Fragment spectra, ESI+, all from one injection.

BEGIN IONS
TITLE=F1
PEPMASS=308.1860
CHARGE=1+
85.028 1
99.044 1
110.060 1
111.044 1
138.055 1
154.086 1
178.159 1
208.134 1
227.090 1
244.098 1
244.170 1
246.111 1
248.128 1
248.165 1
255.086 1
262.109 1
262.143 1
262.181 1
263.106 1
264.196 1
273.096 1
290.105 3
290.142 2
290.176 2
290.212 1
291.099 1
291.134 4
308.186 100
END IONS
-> Tentative composition C17H26NO4+. A better scan would help confirm this. RT = 0.7 min

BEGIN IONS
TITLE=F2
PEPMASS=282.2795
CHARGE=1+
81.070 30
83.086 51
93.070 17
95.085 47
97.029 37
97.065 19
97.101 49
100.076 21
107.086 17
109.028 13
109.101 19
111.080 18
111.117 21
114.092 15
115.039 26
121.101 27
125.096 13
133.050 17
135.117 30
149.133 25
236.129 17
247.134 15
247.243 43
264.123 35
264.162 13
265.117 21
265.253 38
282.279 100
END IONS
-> A weak lead: FA 18:1 amide, C18H35NO, [M+H]+. Confidence 0.59. RT = 0.8 min.
Annotated peaks: m/z 282.279 precursor | m/z 265.253 C18H33O+ loss of NH3 | m/z 247.243 C18H31+ loss of H2O + NH3 | m/z 149.133 C11H17+ | m/z 135.117 C10H15+ | m/z 125.096 C8H13O+ | m/z 121.101 C9H13+ | m/z 114.092 C6H12NO+ | m/z 111.117 C8H15+ | m/z 111.080 C7H11O+ | m/z 109.101 C8H13+ | m/z 107.086 C8H11+ | m/z 100.076 C5H10NO+ | m/z 97.101 C7H13+ | m/z 97.065 C6H9O+ | m/z 95.085 C7H11+ | m/z 93.070 C7H9+ | m/z 83.086 C6H11+ | m/z 81.070 C6H9+

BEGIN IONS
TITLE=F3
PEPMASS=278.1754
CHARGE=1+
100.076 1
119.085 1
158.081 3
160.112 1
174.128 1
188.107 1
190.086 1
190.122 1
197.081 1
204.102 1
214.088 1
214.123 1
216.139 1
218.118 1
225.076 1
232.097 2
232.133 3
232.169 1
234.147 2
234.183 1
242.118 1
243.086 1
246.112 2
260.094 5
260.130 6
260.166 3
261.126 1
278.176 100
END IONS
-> Tentative composition C16H24NO3+. RT = 0.7 min

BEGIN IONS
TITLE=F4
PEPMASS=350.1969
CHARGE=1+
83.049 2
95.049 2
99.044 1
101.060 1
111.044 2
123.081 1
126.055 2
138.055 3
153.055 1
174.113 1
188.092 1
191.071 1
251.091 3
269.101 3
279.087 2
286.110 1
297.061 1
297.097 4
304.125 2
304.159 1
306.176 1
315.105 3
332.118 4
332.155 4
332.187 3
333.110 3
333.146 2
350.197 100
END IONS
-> Likely formula C19H27NO5 ([M+H]+, ion C19H28NO5+). A better scan would help confirm this. Confidence 0.72. RT = 0.7 min.
Annotated peaks: m/z 350.197 precursor | m/z 332.187 C19H26NO4+ loss of H2O | m/z 251.091 C13H15O5+ loss of C6H13N | m/z 191.071 C11H11O3+ | m/z 188.092 C8H14NO4+ | m/z 174.113 C8H16NO3+ | m/z 153.055 C8H9O3+ | m/z 138.055 C7H8NO2+ | m/z 126.055 C6H8NO2+ | m/z 123.081 C8H11O+ | m/z 111.044 C6H7O2+ | m/z 101.060 C5H9O2+ | m/z 99.044 C5H7O2+ | m/z 95.049 C6H7O+ | m/z 83.049 C5H7O+

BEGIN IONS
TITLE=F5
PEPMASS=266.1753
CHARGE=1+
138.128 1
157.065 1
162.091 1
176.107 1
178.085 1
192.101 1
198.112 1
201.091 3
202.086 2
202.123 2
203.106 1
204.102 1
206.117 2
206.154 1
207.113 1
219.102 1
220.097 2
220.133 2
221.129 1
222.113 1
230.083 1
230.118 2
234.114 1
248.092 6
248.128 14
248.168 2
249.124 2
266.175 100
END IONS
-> The ion is C15H24NO3+. A better scan would help confirm this. RT = 0.7 min

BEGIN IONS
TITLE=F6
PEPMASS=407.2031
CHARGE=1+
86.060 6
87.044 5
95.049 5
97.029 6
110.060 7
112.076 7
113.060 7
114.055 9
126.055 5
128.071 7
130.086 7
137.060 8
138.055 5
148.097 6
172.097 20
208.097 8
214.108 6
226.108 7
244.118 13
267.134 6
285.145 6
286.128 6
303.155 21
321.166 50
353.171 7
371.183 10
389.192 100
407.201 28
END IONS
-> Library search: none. Tentative formulas, best first: C17H31N2O9+, score 0.73. Top candidate: [M+H]+ of C17H30N2O9. Under C17H31N2O9+: fragment formulas: 389.192 C17H29N2O8+, 353.171 C17H25N2O6+, 321.166 C13H25N2O7+, 303.155 C13H23N2O6+, 286.128 C13H20NO6+, 285.145 C13H21N2O5+, 244.118 C11H18NO5+, 226.108 C11H16NO4+, 214.108 C10H16NO4+, 208.097 C11H14NO3+, 172.097 C8H14NO3+, 148.097 C6H14NO3+, 138.055 C7H8NO2+, 137.060 C8H9O2+, 130.086 C6H12NO2+, 128.071 C6H10NO2+, 126.055 C6H8NO2+, 114.055 C5H8NO2+, 113.060 C6H9O2+, 112.076 C6H10NO+, 110.060 C6H8NO+, 97.029 C5H5O2+, 95.049 C6H7O+, 87.044 C4H7O2+, 86.060 C4H8NO+. Neutral losses: H2O to 389.192. RT = 0.9 min

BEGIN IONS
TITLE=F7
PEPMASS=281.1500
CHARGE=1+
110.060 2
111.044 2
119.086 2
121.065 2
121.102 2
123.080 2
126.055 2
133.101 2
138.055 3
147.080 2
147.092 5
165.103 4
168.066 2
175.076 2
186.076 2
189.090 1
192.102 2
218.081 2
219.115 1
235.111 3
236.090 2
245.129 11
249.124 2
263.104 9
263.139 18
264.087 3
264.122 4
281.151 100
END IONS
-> The ion is C14H21N2O4+. A better scan would help confirm this. Confidence 0.93. RT = 0.8 min.
Annotated peaks: m/z 281.151 precursor | m/z 263.139 C14H19N2O3+ loss of H2O | m/z 249.124 C13H17N2O3+ loss of CH4O | m/z 245.129 C14H17N2O2+ loss of 2 H2O | m/z 218.081 C12H12NO3+ loss of C2H9NO | m/z 192.102 C11H14NO2+ loss of C3H7NO2 | m/z 189.090 C12H13O2+ loss of C2H8N2O2 | m/z 186.076 C8H12NO4+ loss of C6H9N | m/z 175.076 C11H11O2+ | m/z 168.066 C8H10NO3+ | m/z 165.103 C9H13N2O+ | m/z 147.092 C9H11N2+ | m/z 147.080 C10H11O+ | m/z 138.055 C7H8NO2+ | m/z 133.101 C10H13+ | m/z 126.055 C6H8NO2+ | m/z 123.080 C8H11O+ | m/z 121.102 C9H13+ | m/z 121.065 C8H9O+ | m/z 119.086 C9H11+ | m/z 111.044 C6H7O2+ | m/z 110.060 C6H8NO+

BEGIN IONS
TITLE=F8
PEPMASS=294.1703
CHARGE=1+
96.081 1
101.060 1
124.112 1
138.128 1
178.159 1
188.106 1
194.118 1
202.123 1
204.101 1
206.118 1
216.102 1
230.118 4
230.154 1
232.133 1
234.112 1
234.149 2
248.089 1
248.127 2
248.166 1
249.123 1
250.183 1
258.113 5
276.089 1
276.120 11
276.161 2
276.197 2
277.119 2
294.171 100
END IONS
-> The ion is C16H24NO4+. A better scan would help confirm this. RT = 0.7 min

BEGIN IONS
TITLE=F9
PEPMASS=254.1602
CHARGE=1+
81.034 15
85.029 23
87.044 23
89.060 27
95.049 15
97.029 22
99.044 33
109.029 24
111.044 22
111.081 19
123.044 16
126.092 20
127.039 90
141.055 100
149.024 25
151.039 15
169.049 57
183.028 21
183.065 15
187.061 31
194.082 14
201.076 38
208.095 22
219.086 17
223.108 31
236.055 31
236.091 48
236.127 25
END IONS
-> The ion is C10H24NO6+. A better scan would help confirm this. Confidence 0.90. RT = 0.9 min.
Annotated peaks: m/z 141.055 C7H9O3+ | m/z 127.039 C6H7O3+ | m/z 123.044 C7H7O2+ | m/z 111.081 C7H11O+ | m/z 111.044 C6H7O2+ | m/z 109.029 C6H5O2+ | m/z 99.044 C5H7O2+ | m/z 97.029 C5H5O2+ | m/z 95.049 C6H7O+ | m/z 89.060 C4H9O2+ | m/z 87.044 C4H7O2+ | m/z 85.029 C4H5O2+ | m/z 81.034 C5H5O+

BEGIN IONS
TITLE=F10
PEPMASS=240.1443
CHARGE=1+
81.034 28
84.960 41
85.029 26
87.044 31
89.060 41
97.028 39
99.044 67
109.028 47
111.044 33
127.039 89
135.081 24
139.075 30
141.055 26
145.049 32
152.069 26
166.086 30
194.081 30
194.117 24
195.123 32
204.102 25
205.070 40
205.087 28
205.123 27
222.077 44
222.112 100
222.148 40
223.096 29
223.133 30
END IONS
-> Tentative composition C9H22NO6+. This spectrum alone may not be enough to confirm it. Confidence 0.80. RT = 0.9 min.
Annotated peaks: m/z 195.123 C8H19O5+ loss of CH3NO | m/z 145.049 C6H9O4+ loss of C3H13NO2 | m/z 141.055 C7H9O3+ loss of C2H13NO3 | m/z 139.075 C8H11O2+ | m/z 127.039 C6H7O3+ | m/z 111.044 C6H7O2+ | m/z 109.028 C6H5O2+ | m/z 99.044 C5H7O2+ | m/z 97.028 C5H5O2+ | m/z 89.060 C4H9O2+ | m/z 87.044 C4H7O2+ | m/z 85.029 C4H5O2+ | m/z 81.034 C5H5O+

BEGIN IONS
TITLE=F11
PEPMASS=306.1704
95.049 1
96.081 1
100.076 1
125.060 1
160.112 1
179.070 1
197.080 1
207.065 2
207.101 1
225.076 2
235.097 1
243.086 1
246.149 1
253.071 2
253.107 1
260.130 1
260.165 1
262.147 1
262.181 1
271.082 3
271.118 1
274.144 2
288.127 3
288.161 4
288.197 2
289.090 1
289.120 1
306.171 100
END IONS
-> The ion is C17H24NO4+. RT = 0.7 min

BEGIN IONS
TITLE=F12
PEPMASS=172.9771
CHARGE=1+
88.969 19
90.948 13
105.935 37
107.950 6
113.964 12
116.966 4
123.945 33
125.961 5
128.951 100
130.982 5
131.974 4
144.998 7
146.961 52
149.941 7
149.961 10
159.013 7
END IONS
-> Reads as inorganic or metal-containing ion. Confidence 0.80. RT = 0.8 min

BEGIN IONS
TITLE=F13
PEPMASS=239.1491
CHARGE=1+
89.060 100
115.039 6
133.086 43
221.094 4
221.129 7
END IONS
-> Likely pentaethylene glycol, OCCOCCOCCOCCOCCO (C10H22O6, [M+H]+). Likely class: Organooxygen compounds. Confidence 0.83. RT = 0.7 min.
Annotated peaks: m/z 133.086 C6H13O3+ (*CCOCCOCCO) | m/z 115.039 C5H7O3+ | m/z 89.060 C4H9O2+ (*CCOCCO)
Possible structures for C10H22O6 [M+H]+ (probability): pentaethylene glycol, OCCOCCOCCOCCOCCO: 0.83 | none of these: 0.17

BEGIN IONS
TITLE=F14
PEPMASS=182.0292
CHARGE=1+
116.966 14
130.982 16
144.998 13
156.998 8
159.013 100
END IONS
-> Reads as inorganic or metal-containing ion. A better scan would help confirm this. Confidence 0.78. RT = 0.8 min

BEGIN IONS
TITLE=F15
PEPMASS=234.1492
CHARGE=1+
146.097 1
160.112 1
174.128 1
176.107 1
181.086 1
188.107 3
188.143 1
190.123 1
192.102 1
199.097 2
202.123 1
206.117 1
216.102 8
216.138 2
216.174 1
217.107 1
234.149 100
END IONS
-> The ion is C14H20NO2+. RT = 0.7 min

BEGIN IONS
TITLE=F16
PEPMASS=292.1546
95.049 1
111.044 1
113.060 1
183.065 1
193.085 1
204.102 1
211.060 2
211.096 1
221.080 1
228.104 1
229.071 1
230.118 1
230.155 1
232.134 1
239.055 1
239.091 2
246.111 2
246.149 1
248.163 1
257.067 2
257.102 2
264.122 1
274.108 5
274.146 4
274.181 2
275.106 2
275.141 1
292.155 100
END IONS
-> Likely formula C16H21NO4 ([M+H]+, ion C16H22NO4+). RT = 0.7 min

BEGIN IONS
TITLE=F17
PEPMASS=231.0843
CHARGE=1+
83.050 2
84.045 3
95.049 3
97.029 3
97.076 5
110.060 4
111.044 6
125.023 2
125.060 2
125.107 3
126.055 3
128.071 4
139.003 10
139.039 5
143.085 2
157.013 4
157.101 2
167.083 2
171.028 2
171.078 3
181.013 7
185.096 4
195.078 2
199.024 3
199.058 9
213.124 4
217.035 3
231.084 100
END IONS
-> The ion is C8H16NaO6+. A better scan would help confirm this. RT = 0.9 min

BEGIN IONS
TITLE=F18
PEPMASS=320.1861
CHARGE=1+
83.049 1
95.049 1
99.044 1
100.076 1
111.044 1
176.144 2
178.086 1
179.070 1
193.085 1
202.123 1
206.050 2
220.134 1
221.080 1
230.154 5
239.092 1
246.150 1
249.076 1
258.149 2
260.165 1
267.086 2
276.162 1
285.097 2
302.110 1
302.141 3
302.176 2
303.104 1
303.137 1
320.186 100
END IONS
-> Tentative composition C18H26NO4+. Confidence 0.85. RT = 0.7 min.
Annotated peaks: m/z 320.186 precursor | m/z 302.176 C18H24NO3+ loss of H2O | m/z 260.165 C16H22NO2+ loss of C2H4O2 | m/z 258.149 C16H20NO2+ loss of C2H6O2 | m/z 230.154 C15H20NO+ loss of C3H6O3 | m/z 220.134 C13H18NO2+ | m/z 202.123 C13H16NO+ | m/z 193.085 C11H13O3+ | m/z 179.070 C10H11O3+ | m/z 178.086 C10H12NO2+ | m/z 176.144 C12H18N+ | m/z 111.044 C6H7O2+ | m/z 100.076 C5H10NO+ | m/z 99.044 C5H7O2+ | m/z 95.049 C6H7O+ | m/z 83.049 C5H7O+

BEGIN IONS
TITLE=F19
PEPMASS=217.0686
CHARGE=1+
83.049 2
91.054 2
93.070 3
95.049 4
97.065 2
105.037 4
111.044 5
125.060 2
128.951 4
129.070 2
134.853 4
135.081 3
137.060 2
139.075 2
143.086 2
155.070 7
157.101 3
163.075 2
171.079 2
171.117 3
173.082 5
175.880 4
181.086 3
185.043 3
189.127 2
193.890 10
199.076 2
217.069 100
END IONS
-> Likely formula C7H14O6 ([M+Na]+, ion C7H14NaO6+). RT = 0.8 min

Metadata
Source given for the study: environmental samples
Instrument: Q Exactive
Study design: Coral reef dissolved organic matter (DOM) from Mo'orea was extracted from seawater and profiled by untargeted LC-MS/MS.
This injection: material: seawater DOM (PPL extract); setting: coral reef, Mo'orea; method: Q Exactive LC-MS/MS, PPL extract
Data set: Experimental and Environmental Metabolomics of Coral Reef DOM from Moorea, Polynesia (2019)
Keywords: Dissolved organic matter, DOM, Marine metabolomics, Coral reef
